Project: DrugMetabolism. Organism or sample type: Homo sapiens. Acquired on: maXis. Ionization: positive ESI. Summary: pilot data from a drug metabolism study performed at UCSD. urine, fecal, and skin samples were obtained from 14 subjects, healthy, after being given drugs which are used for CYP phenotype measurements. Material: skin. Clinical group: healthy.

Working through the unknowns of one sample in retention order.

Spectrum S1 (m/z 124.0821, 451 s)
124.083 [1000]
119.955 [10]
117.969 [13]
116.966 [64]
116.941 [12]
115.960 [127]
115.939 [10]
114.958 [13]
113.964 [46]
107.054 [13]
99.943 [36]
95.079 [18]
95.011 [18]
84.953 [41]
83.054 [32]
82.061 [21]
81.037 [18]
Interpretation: Likely inorganic or metal-containing ion. A better scan would help confirm this.

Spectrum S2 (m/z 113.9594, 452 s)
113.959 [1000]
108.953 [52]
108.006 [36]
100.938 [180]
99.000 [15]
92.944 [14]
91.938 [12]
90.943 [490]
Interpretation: Likely inorganic or metal-containing ion.

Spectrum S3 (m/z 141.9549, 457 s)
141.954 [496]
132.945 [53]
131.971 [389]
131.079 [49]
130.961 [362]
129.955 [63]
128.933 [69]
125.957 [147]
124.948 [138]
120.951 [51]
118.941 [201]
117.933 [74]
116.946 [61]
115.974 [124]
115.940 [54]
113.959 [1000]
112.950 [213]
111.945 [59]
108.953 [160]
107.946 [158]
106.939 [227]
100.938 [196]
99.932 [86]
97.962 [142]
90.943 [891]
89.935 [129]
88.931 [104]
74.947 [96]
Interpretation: Likely inorganic or metal-containing ion.
